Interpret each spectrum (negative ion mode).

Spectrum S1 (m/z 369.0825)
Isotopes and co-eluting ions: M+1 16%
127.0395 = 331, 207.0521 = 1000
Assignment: The ion is C16H17O10-. A better scan would help confirm this. Eluted at 100 s. CE 30.

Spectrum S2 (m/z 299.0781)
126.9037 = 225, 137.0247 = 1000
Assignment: C13H15O8-; most likely C13H16O8 as [M-H]-. No structure assigned. A better scan would help confirm this. Eluted at 100 s. CE 30.
Fragment ions: 137.0247 = C7H5O3-

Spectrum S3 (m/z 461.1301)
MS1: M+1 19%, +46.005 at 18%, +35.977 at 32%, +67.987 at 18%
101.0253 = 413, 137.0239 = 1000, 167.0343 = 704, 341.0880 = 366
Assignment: C19H25O13-; most likely C19H26O13 as [M-H]-. No structure assigned. Eluted at 101 s. CE 30.
Fragment ions: 341.0880 = C15H17O9-; 167.0343 = C8H7O4-; 137.0239 = C7H5O3-
Ranked candidates for C19H26O13 [M-H]-: O=C(OCC1OC(OC2(CO)OC(CO)C(O)C2O)C(O)C(O)C1O)c1ccc(O)cc1: 0.25; O=C(OCC1OC(CO)(OC2OC(CO)C(O)C(O)C2O)C(O)C1O)c1ccc(O)cc1: 0.05; O=C(OC1C(CO)OC(CO)(OC2OC(CO)C(O)C(O)C2O)C1O)c1ccc(O)cc1: 0.04; O=C(OC1C(O)C(CO)OC(OC2OC(CO)C(O)C(O)C2O)C1O)c1ccc(O)cc1: 0.03; something else: 0.63

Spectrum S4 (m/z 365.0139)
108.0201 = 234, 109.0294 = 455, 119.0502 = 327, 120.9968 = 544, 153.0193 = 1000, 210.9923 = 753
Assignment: Low-mass fragments fit 109.0294 C6H5O2-, 108.0201 C4H2N3O-. Eluted at 103 s. CE 30.

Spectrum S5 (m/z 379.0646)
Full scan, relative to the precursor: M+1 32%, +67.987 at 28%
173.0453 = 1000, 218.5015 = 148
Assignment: Tentative composition C15H16NaO10-. Another ion of the same compound would help confirm this. Eluted at 105 s. CE 30.
Fragment ions: 173.0453 = C7H9O5-

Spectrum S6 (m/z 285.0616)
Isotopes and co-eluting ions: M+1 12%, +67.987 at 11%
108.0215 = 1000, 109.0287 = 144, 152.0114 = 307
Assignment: [M-H]- of C12H14O8; a weak lead is O=C(O)c1cc(OC2OCC(O)C(O)C2O)ccc1O or something close to it. Class: Organooxygen compounds. Eluted at 105 s. CE 30.
Fragment ions: 152.0114 = C7H4O4-•; 109.0287 = C6H5O2-; 108.0215 = C6H4O2-•
Ranked candidates for C12H14O8 [M-H]-: O=C(O)c1cc(OC2OCC(O)C(O)C2O)ccc1O: 0.41; 2,3-dihydroxybenzoic acid, O=C(O)c1cccc(OC2OCC(O)C(O)C2O)c1O: 0.04; something else: 0.55

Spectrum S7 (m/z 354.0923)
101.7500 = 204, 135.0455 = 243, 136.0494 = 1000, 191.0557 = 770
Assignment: The ion is C16H17O9-. The selected precursor is its M+1 isotope peak. Eluted at 110 s. CE 30.

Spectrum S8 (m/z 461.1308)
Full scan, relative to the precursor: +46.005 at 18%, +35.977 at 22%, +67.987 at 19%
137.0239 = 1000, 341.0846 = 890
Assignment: C19H25O13-; most likely C19H26O13 as [M-H]-. No structure assigned. Eluted at 111 s. CE 30.
Fragment ions: 137.0239 = C7H5O3-

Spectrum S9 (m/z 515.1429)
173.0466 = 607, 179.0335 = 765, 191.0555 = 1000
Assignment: The ion is C22H27O14-. A better scan would help confirm this. Eluted at 113 s. CE 30.

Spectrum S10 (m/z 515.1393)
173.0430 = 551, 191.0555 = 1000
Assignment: [M-H]- of C22H28O14; a weak lead is O=C(C=Cc1ccc(OC2OC(CO)C(O)C(O)C2O)c(O)c1)OC1CC(O)(C(=O)O)CC(O)C1O or something close to it. Eluted at 115 s. CE 30.
Fragment ions: 191.0555 = C7H11O6-
Ranked candidates for C22H28O14 [M-H]-: O=C(C=Cc1ccc(OC2OC(CO)C(O)C(O)C2O)c(O)c1)OC1CC(O)(C(=O)O)CC(O)C1O: 0.16; 4-O-(4-O-glucopyranosylcaffeoyl)quinic acid, O=C(C=Cc1ccc(OC2OC(CO)C(O)C(O)C2O)c(O)c1)OC1C(O)CC(O)(C(=O)O)CC1O: 0.06; something else: 0.78

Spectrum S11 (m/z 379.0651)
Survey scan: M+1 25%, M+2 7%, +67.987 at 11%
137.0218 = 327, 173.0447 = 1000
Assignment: C15H16NaO10-; most likely C14H16O8 as [M-H+HCOONa]-. No structure assigned. Class: Organooxygen compounds. Another ion of the same compound would help confirm this. Eluted at 116 s. CE 30.
Fragment ions: 173.0447 = C7H9O5-; 137.0218 = C5H6NaO3-

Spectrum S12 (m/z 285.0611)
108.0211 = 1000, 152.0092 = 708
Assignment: [M-H]- of C12H14O8; a weak lead is O=C(O)c1cc(OC2OCC(O)C(O)C2O)ccc1O or something close to it. Class: Organooxygen compounds. A better scan would help confirm this. Eluted at 116 s. CE 30.
Fragment ions: 108.0211 = C6H4O2-•
Ranked candidates for C12H14O8 [M-H]-: O=C(O)c1cc(OC2OCC(O)C(O)C2O)ccc1O: 0.36; 2,3-dihydroxybenzoic acid, O=C(O)c1cccc(OC2OCC(O)C(O)C2O)c1O: 0.03; something else: 0.61

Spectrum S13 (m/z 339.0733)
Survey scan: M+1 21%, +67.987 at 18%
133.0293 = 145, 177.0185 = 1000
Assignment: [M-H]- of C15H16O9; a weak lead is Esculin, O=c1ccc2cc(OC3OC(CO)C(O)C(O)C3O)c(O)cc2o1 or something close to it. Eluted at 121 s. CE 30.
Fragment ions: 177.0185 = C9H5O4-; 133.0293 = C8H5O2-
Ranked candidates for C15H16O9 [M-H]-: Esculin, O=c1ccc2cc(OC3OC(CO)C(O)C(O)C3O)c(O)cc2o1: 0.52; Cichoriin, O=c1ccc2cc(O)c(OC3OC(CO)C(O)C(O)C3O)cc2o1: 0.06; Daphnin, O=c1ccc2ccc(OC3OC(CO)C(O)C(O)C3O)c(O)c2o1: 0.04; something else: 0.38

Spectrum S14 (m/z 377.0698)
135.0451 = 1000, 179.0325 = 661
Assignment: Tentative composition C18H15O9-. The selected precursor is its M+2 isotope peak. Eluted at 122 s. CE 30.

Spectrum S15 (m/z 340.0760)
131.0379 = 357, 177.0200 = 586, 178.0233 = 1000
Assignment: The ion is C15H15O9-. The selected precursor is its M+1 isotope peak. Eluted at 123 s. CE 30.

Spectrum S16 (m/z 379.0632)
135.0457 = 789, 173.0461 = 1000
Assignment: Tentative composition C15H16NaO10-. Another ion of the same compound would help confirm this. Eluted at 124 s. CE 30.
Fragment ions: 173.0461 = C7H9O5-; 135.0457 = C8H7O2-

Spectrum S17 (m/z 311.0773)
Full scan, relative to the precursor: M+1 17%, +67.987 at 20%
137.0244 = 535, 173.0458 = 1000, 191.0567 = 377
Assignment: The ion is C14H15O8-. Eluted at 124 s. CE 30.
Fragment ions: 191.0567 = C7H11O6-; 173.0458 = C7H9O5-; 137.0244 = C7H5O3-

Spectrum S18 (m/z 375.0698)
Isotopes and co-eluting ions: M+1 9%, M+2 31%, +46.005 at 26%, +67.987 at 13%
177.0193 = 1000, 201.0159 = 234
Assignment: [M+Na-2H]- of C16H18O9; best candidate, uncertain: Cryptochlorogenic acid, O=C(C=Cc1ccc(O)c(O)c1)OC1C(O)CC(O)(C(=O)O)CC1O. Class: Organooxygen compounds. Another ion of the same compound would help confirm this. Eluted at 125 s. CE 30.
Fragment ions: 201.0159 = C9H6NaO4-; 177.0193 = C9H5O4-

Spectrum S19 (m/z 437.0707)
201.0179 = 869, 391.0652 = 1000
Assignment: Tentative composition C17H18NaO12-. Another ion of the same compound would help confirm this. Eluted at 128 s. CE 30.
Fragment ions: 391.0652 = C16H16NaO10-

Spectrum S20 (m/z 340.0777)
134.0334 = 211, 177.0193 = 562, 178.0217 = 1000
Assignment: Tentative composition C15H15O9-. The selected precursor is its M+1 isotope peak. Eluted at 128 s. CE 30.

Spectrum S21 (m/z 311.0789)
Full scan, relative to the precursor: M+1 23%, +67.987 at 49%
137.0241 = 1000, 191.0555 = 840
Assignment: C14H15O8-; most likely C14H16O8 as [M-H]-. No structure assigned. A better scan would help confirm this. Eluted at 128 s. CE 30.
Fragment ions: 191.0555 = C7H11O6-; 137.0241 = C7H5O3-
Ranked candidates for C14H16O8 [M-H]-: O=C(OC1CC(O)(C(=O)O)CC(O)C1O)c1ccc(O)cc1: 0.37; O=C(C=Cc1ccco1)OC1(C(=O)O)CC(O)C(O)C(O)C1: 0.04; something else: 0.59

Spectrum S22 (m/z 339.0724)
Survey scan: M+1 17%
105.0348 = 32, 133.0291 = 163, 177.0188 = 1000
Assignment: [M-H]- of C15H16O9; a weak lead is Esculin, O=c1ccc2cc(OC3OC(CO)C(O)C(O)C3O)c(O)cc2o1 or something close to it. Class: Coumarins and derivatives. Eluted at 131 s. CE 30.
Fragment ions: 177.0188 = C9H5O4-; 133.0291 = C8H5O2-
Ranked candidates for C15H16O9 [M-H]-: Esculin, O=c1ccc2cc(OC3OC(CO)C(O)C(O)C3O)c(O)cc2o1: 0.52; Cichoriin, O=c1ccc2cc(O)c(OC3OC(CO)C(O)C(O)C3O)cc2o1: 0.06; Daphnin, O=c1ccc2ccc(OC3OC(CO)C(O)C(O)C3O)c(O)c2o1: 0.04; something else: 0.38

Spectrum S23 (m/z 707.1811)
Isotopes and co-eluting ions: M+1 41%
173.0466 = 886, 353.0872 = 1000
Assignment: The ion is C32H35O18-. Eluted at 133 s. CE 30.
Fragment ions: 353.0872 = C16H17O9-

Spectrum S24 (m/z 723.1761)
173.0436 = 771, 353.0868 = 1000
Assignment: C32H35O19-; most likely C31H34O17 as [M+HCOO]-. No structure assigned. Eluted at 134 s. CE 30.
Fragment ions: 353.0868 = C16H17O9-

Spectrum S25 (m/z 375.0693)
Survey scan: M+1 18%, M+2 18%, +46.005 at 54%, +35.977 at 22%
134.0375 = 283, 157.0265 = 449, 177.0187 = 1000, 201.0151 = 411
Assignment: [M+Na-2H]- of C16H18O9; best candidate, uncertain: Cryptochlorogenic acid, O=C(C=Cc1ccc(O)c(O)c1)OC1C(O)CC(O)(C(=O)O)CC1O. Class: Organooxygen compounds. Another ion of the same compound would help confirm this. Eluted at 136 s. CE 30.
Fragment ions: 177.0187 = C9H5O4-; 157.0265 = C8H6NaO2-; 134.0375 = C8H6O2-•

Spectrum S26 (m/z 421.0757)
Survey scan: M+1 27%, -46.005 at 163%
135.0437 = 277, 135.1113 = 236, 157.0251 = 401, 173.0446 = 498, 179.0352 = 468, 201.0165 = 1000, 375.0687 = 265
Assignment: Tentative composition C17H18NaO11-. Another ion of the same compound would help confirm this. Eluted at 136 s. CE 30.
Fragment ions: 375.0687 = C16H16NaO9-; 201.0165 = C9H6NaO4-; 179.0352 = C9H7O4-; 173.0446 = C7H9O5-

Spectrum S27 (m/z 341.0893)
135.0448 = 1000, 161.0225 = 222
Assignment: C15H17O9-; most likely C15H18O9 as [M-H]-. No structure assigned. Eluted at 140 s. CE 30.
Fragment ions: 135.0448 = C8H7O2-
Ranked candidates for C15H18O9 [M-H]-: Caffeic acid hexoside, O=C(C=Cc1ccc(O)c(O)c1)OC1OC(CO)C(O)C(O)C1O: 0.22; O=CC(OC(=O)C=Cc1ccc(O)c(O)c1)C(O)C(O)C(O)CO: 0.08; something else: 0.70

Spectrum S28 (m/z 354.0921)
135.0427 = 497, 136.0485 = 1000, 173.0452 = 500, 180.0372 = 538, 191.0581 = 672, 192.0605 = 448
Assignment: The ion is C16H17O9-. The selected precursor is its M+1 isotope peak. Eluted at 143 s. CE 30.

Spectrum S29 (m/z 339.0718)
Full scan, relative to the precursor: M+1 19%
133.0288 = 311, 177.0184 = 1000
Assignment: [M-H]- of C15H16O9; a weak lead is Esculin, O=c1ccc2cc(OC3OC(CO)C(O)C(O)C3O)c(O)cc2o1 or something close to it. Class: Coumarins and derivatives. Eluted at 143 s. CE 30.
Fragment ions: 177.0184 = C9H5O4-; 133.0288 = C8H5O2-
Ranked candidates for C15H16O9 [M-H]-: Esculin, O=c1ccc2cc(OC3OC(CO)C(O)C(O)C3O)c(O)cc2o1: 0.52; Cichoriin, O=c1ccc2cc(O)c(OC3OC(CO)C(O)C(O)C3O)cc2o1: 0.06; Daphnin, O=c1ccc2ccc(OC3OC(CO)C(O)C(O)C3O)c(O)c2o1: 0.04; something else: 0.38

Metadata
Organism: Ipomoea batatas
Mass spectrometer: Shimadzu LCMS-9030
Strain: Atacama
Method: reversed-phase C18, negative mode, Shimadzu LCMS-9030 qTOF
Extract: 80% methanol
Material: leaves
This injection: chromatography: Reversed phase; Shim pack Velox C18 (100 x 2.1 mm, 2.7 um)
Project: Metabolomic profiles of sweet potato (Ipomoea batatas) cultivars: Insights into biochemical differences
